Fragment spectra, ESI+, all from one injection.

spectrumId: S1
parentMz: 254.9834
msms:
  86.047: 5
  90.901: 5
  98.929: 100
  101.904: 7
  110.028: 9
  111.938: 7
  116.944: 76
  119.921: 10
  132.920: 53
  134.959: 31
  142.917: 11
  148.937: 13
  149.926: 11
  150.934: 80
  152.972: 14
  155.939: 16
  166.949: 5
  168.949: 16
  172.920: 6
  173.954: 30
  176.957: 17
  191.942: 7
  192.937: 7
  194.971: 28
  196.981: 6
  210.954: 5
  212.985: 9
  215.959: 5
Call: Reads as inorganic or metal-containing ion. Observed at 1.9 min.

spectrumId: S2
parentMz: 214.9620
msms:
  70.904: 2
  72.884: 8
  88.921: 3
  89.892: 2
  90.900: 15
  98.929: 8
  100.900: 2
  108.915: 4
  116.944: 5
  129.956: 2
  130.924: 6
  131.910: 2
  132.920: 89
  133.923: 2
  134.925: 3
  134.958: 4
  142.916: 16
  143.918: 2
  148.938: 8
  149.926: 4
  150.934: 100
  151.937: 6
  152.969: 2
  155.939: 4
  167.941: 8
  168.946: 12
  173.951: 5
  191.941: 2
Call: Reads as inorganic or metal-containing ion. Observed at 2.2 min.

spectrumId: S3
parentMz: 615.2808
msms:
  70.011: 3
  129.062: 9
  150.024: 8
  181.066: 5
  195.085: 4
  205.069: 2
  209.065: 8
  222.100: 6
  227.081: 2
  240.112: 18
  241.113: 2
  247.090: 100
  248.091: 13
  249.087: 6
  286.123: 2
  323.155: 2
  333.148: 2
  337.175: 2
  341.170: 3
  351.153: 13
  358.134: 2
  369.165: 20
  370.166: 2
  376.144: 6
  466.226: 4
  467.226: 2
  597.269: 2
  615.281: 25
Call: Ranked ion formulas (unconfirmed): C32H38F3N4O5+ (95% of fragment height). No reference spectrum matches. Observed at 2.0 min.

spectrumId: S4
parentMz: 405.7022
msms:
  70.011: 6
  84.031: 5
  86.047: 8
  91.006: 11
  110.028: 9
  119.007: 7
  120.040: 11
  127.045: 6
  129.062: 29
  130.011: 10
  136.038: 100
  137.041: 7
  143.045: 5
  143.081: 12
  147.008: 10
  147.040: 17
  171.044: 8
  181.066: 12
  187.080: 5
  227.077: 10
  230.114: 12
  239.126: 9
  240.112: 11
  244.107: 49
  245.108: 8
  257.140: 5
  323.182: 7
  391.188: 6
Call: Formula: undetermined. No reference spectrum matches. Observed at 2.5 min.

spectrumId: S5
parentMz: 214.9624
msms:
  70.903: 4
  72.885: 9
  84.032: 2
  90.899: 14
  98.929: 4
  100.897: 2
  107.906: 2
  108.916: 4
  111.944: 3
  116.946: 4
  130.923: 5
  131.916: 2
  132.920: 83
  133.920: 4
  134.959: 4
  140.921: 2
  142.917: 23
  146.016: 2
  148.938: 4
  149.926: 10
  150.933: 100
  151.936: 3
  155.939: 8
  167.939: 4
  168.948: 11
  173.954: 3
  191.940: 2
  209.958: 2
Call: Reads as inorganic or metal-containing ion. Observed at 2.0 min.

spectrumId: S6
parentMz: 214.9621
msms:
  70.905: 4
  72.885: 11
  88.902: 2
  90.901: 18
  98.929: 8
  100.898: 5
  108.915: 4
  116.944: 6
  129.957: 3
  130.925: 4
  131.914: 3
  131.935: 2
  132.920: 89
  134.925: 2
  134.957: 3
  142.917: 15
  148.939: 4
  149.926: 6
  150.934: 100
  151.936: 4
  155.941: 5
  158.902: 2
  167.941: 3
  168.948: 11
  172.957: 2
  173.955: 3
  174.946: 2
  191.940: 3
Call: Reads as inorganic or metal-containing ion. Observed at 2.1 min.

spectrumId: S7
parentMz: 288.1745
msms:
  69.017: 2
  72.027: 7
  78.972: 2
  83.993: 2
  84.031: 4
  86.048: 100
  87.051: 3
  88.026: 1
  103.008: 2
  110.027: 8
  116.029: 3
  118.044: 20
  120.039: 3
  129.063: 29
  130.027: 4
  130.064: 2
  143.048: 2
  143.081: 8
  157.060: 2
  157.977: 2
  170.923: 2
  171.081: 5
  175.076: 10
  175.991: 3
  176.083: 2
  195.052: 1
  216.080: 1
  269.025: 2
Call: Ranked ion formulas (unconfirmed): C13H26N3O2S+ (54% of fragment height). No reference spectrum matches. Observed at 2.3 min.

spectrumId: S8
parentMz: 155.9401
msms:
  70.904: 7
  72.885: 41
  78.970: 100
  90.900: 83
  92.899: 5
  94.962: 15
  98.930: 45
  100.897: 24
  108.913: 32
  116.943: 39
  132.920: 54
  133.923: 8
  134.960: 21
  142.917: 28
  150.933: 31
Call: Reads as inorganic or metal-containing ion. Observed at 2.0 min.

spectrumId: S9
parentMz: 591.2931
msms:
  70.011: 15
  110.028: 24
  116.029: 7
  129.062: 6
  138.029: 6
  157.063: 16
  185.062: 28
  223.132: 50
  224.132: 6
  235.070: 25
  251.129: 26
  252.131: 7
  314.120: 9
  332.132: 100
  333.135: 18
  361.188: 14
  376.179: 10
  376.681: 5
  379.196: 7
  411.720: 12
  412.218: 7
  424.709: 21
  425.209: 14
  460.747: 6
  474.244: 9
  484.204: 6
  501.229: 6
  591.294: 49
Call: Formula: undetermined. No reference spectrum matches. Observed at 2.3 min.

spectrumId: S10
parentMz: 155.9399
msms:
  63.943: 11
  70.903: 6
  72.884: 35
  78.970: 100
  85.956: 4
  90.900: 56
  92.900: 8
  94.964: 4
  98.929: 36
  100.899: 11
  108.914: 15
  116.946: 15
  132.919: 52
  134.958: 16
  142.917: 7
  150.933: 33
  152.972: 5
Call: Reads as inorganic or metal-containing ion. Observed at 2.0 min.

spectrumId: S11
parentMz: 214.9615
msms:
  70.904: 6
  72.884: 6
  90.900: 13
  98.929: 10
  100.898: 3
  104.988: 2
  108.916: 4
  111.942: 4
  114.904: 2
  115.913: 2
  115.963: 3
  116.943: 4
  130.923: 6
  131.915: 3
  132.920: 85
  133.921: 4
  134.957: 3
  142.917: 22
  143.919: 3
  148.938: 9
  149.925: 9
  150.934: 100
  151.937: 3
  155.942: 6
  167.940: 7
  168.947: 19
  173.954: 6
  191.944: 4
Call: Reads as inorganic or metal-containing ion. Observed at 1.9 min.

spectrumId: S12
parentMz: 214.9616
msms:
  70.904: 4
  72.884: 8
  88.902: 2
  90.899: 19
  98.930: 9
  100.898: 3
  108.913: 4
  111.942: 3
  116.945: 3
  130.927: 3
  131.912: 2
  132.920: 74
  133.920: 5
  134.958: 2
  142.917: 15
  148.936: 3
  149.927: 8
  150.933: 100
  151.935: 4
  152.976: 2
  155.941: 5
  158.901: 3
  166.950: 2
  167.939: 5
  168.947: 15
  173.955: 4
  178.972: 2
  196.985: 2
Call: Reads as inorganic or metal-containing ion. Observed at 2.1 min.

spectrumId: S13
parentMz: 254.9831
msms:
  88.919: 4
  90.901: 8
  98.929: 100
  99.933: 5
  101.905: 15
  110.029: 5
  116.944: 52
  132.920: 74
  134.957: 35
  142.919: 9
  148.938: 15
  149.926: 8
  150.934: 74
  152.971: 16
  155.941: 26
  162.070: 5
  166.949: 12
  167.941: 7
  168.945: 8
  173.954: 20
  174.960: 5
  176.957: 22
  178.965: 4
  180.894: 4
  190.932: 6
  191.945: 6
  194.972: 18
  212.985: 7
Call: Reads as inorganic or metal-containing ion. Observed at 1.9 min.

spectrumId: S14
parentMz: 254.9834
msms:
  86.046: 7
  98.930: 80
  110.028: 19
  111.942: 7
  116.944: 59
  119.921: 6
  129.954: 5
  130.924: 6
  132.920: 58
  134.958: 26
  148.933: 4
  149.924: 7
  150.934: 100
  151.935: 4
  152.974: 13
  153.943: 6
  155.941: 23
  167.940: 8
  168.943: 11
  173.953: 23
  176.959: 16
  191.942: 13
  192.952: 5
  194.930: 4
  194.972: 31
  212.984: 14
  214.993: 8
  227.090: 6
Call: Reads as inorganic or metal-containing ion. Observed at 1.9 min.

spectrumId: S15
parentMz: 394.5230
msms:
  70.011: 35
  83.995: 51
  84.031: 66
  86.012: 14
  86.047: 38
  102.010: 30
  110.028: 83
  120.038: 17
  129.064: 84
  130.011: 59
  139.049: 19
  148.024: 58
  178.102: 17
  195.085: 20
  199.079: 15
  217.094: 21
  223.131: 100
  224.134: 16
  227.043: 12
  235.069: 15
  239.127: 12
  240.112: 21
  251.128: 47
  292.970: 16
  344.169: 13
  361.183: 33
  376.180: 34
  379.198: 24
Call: Formula: undetermined. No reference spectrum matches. Observed at 2.4 min.

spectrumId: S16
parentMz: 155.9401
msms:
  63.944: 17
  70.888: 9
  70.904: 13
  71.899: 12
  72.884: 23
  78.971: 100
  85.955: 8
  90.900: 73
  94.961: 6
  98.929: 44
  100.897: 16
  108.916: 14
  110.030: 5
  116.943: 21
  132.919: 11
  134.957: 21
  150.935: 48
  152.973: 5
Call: Reads as inorganic or metal-containing ion. Observed at 2.1 min.

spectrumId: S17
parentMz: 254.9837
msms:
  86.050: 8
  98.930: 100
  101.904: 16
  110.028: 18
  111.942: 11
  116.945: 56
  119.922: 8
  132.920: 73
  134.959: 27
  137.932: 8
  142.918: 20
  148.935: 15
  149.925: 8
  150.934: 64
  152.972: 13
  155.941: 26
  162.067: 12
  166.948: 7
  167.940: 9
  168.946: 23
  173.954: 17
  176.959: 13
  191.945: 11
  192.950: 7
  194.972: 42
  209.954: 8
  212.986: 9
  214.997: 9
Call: Reads as inorganic or metal-containing ion. Observed at 2.0 min.

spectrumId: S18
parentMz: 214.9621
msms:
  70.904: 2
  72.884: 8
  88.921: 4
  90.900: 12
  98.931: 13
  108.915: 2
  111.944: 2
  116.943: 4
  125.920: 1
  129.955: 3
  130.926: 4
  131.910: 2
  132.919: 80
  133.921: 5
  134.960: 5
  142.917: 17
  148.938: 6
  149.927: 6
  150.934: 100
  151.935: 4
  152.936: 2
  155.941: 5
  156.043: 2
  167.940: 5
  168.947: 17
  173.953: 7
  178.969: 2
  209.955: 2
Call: Reads as inorganic or metal-containing ion. Observed at 1.9 min.

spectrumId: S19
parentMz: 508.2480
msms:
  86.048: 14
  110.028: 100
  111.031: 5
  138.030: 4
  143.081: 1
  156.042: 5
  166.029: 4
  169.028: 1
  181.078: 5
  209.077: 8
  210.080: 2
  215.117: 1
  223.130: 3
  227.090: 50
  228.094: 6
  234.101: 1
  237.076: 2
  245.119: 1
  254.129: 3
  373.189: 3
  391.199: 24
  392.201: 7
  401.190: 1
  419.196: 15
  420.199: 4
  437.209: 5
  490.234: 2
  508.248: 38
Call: Ranked ion formulas (unconfirmed): C25H38N3O6S+ (94% of fragment height). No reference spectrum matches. Observed at 2.3 min.

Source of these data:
Organism or sample type: Akkermansia muciniphila
MS platform: impact HD
Preparation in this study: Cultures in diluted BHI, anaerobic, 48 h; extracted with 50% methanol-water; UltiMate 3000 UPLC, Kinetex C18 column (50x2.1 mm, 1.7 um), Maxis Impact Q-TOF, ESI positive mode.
Run details: setting: anaerobic; treatment: chemical mixture; time: 48 h; extract: 50% methanol-water; medium: diluted BHI; strain: ATCC BAA-835
Data set: Human Gut Bacteria Pilot Biotransformation
Accession: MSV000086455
